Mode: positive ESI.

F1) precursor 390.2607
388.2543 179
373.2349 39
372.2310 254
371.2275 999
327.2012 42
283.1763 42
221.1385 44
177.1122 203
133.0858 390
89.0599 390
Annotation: By mass alone: 89.0599 C4H9O2+. Commonly read as 89.0599 (polyethylene glycol unit), though other structures fit. No formula scored well. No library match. RT 2.7 min.

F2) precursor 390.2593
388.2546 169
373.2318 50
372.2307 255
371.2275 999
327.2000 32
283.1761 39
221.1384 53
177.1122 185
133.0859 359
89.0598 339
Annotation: By mass alone: 89.0598 C4H9O2+. Commonly read as 89.0598 (polyethylene glycol unit), though other structures fit. No formula scored well. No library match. RT 2.7 min.

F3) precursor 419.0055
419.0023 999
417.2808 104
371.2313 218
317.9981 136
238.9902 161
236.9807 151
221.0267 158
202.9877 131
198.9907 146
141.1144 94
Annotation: Ion formula probably C12H19Cl3NaO8+. A better scan would help confirm this. RT 2.7 min.

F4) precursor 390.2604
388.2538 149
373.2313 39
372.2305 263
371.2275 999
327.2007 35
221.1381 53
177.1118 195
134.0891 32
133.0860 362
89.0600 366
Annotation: By mass alone: 89.0600 C4H9O2+. Commonly read as 89.0600 (polyethylene glycol unit), though other structures fit. No formula scored well. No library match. RT 2.7 min.

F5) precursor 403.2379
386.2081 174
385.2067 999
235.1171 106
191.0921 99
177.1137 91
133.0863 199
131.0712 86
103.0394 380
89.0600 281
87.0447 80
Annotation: Reads as magnesium adduct ion (MgC14H36N4O6Na+). Estimated probability 0.73. RT 2.7 min.

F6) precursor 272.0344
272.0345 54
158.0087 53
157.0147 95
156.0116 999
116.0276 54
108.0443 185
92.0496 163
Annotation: By mass alone: 108.0443 C6H6NO+, 92.0496 C6H6N+. Formula candidates: C9H10N3O5S+ (96% of fragment height). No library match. RT 2.8 min.

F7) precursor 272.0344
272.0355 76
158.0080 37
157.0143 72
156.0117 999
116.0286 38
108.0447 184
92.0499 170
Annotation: By mass alone: 108.0447 C6H6NO+, 92.0499 C6H6N+. Formula candidates: C9H10N3O5S+ (90% of fragment height). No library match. RT 2.8 min.

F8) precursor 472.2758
472.2723 156 C20H42NO11+ precursor
456.2538 286
455.2485 999 C20H39O11+ (NH3 lost)
357.2102 96
175.0987 70
155.0674 90
133.0860 223
111.0440 99 C6H7O2+
89.0601 92 C4H9O2+
87.0457 79
Annotation: Likely formula C20H38O11 ([M+NH4]+, ion C20H42NO11+). Estimated probability 0.72. RT 2.8 min.

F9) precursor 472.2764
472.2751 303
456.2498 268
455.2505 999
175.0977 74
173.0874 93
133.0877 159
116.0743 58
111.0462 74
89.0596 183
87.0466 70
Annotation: Neutral losses: NH3 to 455.2505. By mass alone: 89.0596 C4H9O2+. Commonly read as 89.0596 (polyethylene glycol unit), though other structures fit. No formula scored well. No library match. RT 2.8 min.

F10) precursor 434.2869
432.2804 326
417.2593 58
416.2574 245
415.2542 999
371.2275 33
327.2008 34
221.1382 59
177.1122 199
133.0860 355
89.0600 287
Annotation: Tentatively Nonaethylene glycol, OCCOCCOCCOCCOCCOCCOCCOCCOCCO (C18H38O10, [M+NH4]+). The selected precursor is its M+2 isotope peak. Estimated probability 0.68. RT 2.8 min.

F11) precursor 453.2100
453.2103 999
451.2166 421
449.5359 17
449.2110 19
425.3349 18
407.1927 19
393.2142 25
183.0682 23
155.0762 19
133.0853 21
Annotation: Ion formula probably C24H31F2O6+. A better scan would help confirm this. RT 2.8 min.

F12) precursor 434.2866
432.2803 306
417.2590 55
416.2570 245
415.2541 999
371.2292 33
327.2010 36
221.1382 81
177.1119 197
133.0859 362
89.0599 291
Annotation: Tentatively Nonaethylene glycol, OCCOCCOCCOCCOCCOCCOCCOCCOCCO (C18H38O10, [M+NH4]+). The selected precursor is its M+2 isotope peak. Estimated probability 0.52. RT 2.8 min.

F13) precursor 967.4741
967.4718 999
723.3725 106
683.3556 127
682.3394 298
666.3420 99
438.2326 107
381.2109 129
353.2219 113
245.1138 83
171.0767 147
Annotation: By mass alone: 171.0767 C7H11N2O3+. No formula scored well. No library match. RT 2.8 min.

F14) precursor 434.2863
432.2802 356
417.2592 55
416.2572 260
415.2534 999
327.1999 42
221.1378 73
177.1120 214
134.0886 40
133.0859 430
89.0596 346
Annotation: By mass alone: 89.0596 C4H9O2+. Commonly read as 89.0596 (polyethylene glycol unit), though other structures fit. No formula scored well. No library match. RT 2.8 min.

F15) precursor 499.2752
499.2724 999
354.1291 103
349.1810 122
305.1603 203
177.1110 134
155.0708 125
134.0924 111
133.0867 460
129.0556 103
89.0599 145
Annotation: Ion formula probably C22H43O12+. RT 2.9 min.

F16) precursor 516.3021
516.3019 372 C22H46NO12+ precursor
501.2820 42
500.2798 277
499.2755 999 C22H43O12+ (NH3 lost)
305.1585 47
155.0709 58 C8H11O3+
133.0853 178
111.0456 71
99.0447 41 C5H7O2+
89.0606 129 C4H9O2+
Annotation: Likely formula C22H42O12 ([M+NH4]+, ion C22H46NO12+). Estimated probability 0.82. RT 2.9 min.
Candidates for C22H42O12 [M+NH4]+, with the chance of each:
  OCCOCCOCCOCCOC1COC2C(OCCOCCOCCOCCO)COC12, p=0.46
  O=C(CCCCC(=O)OCCOCCOCCOCCO)OCCOCCOCCOCCO, p=0.07
  something else, p=0.47

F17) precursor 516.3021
516.2986 342 C22H46NO12+ precursor
501.2756 88
500.2757 221
499.2747 999 C22H43O12+ (NH3 lost)
305.1588 44
133.0871 179
120.0827 38
111.0434 81 C6H7O2+
89.0595 112 C4H9O2+
87.0443 67 C4H7O2+
Annotation: Likely formula C22H42O12 ([M+NH4]+, ion C22H46NO12+). Estimated probability 0.80. RT 2.9 min.
Candidates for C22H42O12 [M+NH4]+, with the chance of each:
  OCCOCCOCCOCCOC1COC2C(OCCOCCOCCOCCO)COC12, p=0.46
  O=C(CCCCC(=O)OCCOCCOCCOCCO)OCCOCCOCCOCCO, p=0.07
  something else, p=0.47

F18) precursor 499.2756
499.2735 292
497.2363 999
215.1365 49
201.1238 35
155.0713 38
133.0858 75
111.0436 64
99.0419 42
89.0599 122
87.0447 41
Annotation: Ion formula probably C22H43O12+. Some main peaks are unassigned, so the spectrum may be mixed. RT 2.9 min.

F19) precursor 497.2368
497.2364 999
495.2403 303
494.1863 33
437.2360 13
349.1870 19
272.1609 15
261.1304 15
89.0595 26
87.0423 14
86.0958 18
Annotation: By mass alone: 89.0595 C4H9O2+, 86.0958 C5H12N+. No formula scored well. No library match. RT 2.9 min.

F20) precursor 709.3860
706.3373 91
611.5714 54
549.3370 53
548.3401 383
547.3326 999 C24H51O13+ (C6H10O5 lost)
422.1369 102
353.2093 54
133.0861 264
131.0699 64 C6H11O3+
89.0609 251
Annotation: Ion formula probably C30H61O18+. Estimated probability 0.85. RT 2.9 min.

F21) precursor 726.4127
726.4114 999 C30H64NO18+ precursor
569.3106 29
548.3314 107
547.3308 394 C24H51O13+ (C6H13NO5 lost)
332.1388 22
177.1121 70 C8H17O4+
134.0898 46
133.0861 234
89.0605 117 C4H9O2+
87.0447 32 C4H7O2+
Annotation: Likely formula C30H60O18 ([M+NH4]+, ion C30H64NO18+). Likely class: Organooxygen compounds. Estimated probability 0.87. RT 3.0 min.
Candidates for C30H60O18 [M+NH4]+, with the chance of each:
  OCCOCCOCCOCCOCCOCCOCCOCCOCCOCCOCCOCCOC1OC(CO)C(O)C(O)C1O (in silico), p=0.22
  something else, p=0.78

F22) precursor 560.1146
560.1082 85 C22H24F2N3O10S+ precursor
543.3009 71
399.1878 46
361.0869 97
202.0380 66 C4H12NO6S+
201.0392 82
200.0378 999
185.0500 108 C11H6FN2+
153.0791 79
138.0540 253 C7H8NO2+
Annotation: Likely formula C22H23F2N3O10S ([M+H]+, ion C22H24F2N3O10S+). Estimated probability 0.71. RT 3.0 min.
Candidates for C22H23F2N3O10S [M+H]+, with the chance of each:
  COc1ccnc(CS(=O)c2nc3ccc(OC(F)F)cc3n2C2OC(C(=O)O)C(O)C(O)C2O)c1OC (in silico), p=0.17
  something else, p=0.83

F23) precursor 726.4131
726.4099 999 C30H64NO18+ precursor
569.3088 45
549.3414 52
548.3329 136
547.3341 401 C24H51O13+ (C6H13NO5 lost)
189.0840 38
177.1135 156
133.0861 343
131.0675 57
89.0597 174 C4H9O2+
Annotation: Likely formula C30H60O18 ([M+NH4]+, ion C30H64NO18+). Likely class: Organooxygen compounds. Estimated probability 0.85. RT 3.0 min.
Candidates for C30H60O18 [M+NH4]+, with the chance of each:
  OCCOCCOCCOCCOCCOCCOCCOCCOCCOCCOCCOCCOC1OC(CO)C(O)C(O)C1O (in silico), p=0.22
  something else, p=0.78

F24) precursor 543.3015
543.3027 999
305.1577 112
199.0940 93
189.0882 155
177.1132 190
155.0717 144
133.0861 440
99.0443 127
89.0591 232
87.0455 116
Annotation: Ion formula probably C24H47O13+. A better scan would help confirm this. RT 3.0 min.

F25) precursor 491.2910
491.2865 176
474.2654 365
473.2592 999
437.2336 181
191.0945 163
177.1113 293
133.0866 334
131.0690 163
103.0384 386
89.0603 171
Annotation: By mass alone: 103.0384 C4H7O3+, 89.0603 C4H9O2+. Commonly read as 89.0603 (polyethylene glycol unit), though other structures fit. No formula scored well. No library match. RT 3.0 min.

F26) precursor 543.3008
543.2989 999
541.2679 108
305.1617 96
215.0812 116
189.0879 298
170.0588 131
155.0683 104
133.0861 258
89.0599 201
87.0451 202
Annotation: Ion formula probably C24H47O13+. RT 3.0 min.

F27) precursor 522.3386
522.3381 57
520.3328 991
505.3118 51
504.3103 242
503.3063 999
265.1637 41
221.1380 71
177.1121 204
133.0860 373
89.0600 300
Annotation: By mass alone: 89.0600 C4H9O2+. Commonly read as 89.0600 (polyethylene glycol unit), though other structures fit. No formula scored well. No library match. RT 3.0 min.

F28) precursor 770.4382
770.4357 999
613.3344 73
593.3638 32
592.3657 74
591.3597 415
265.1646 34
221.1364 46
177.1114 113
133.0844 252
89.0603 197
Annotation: By mass alone: 89.0603 C4H9O2+. Commonly read as 89.0603 (polyethylene glycol unit), though other structures fit. No formula scored well. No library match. RT 3.0 min.

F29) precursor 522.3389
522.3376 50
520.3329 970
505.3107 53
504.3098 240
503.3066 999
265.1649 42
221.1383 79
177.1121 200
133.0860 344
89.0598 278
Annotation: Tentatively undecaethylene glycol, OCCOCCOCCOCCOCCOCCOCCOCCOCCOCCOCCO (C22H46O12, [M+NH4]+). The selected precursor is its M+2 isotope peak. Estimated probability 0.58. RT 3.0 min.

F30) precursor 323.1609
183.0880 127
182.0818 999 C9H12NO3+ (C7H11NO2 lost)
165.0764 67
164.0709 788 C9H10NO2+ (C7H13NO3 lost)
136.0753 224 C8H10NO+ (C8H13NO4 lost)
126.0894 44
124.0757 359 C7H10NO+ (C9H13NO4 lost)
Annotation: Ion formula probably C16H23N2O5+. Estimated probability 0.51. RT 3.0 min.

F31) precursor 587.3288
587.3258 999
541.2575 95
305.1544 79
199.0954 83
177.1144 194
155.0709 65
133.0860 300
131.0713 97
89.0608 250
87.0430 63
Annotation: Ion formula probably C26H51O14+. This ion alone may not settle the call. RT 3.0 min.

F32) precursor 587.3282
587.3286 999 C26H51O14+ precursor
393.2126 82 C18H33O9+ (C8H18O5 lost)
305.1586 81 C14H25O7+
239.1434 70 C17H19O+
177.1132 99
155.0695 82 C8H11O3+
133.0867 237
111.0442 82 C6H7O2+
99.0439 74 C5H7O2+
89.0599 214 C4H9O2+
Annotation: Ion formula probably C26H51O14+. Estimated probability 0.73. RT 3.1 min.

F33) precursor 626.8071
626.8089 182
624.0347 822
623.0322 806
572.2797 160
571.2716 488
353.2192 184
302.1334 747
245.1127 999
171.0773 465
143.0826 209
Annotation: No formula scored well. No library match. RT 3.1 min.

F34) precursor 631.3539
631.3533 999 C28H55O15+ precursor
393.2143 76
305.1608 68 C14H25O7+
177.1128 150 C8H17O4+
173.0846 64
155.0720 130
133.0855 268
99.0450 86 C5H7O2+
89.0604 309 C4H9O2+
87.0445 80 C4H7O2+
Annotation: Likely formula C28H54O15 ([M+H]+, ion C28H55O15+). Estimated probability 0.78. RT 3.1 min.

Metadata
Organism: Homo sapiens
Acquired on: maXis
Study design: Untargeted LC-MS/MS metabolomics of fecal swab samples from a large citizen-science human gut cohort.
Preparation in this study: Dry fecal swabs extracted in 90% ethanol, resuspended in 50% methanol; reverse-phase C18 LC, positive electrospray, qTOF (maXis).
Material: feces
Clinical group: unhealthy (not otherwise specified)
Extract: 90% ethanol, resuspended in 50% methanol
Study: AmericanGut3K dataset
MassIVE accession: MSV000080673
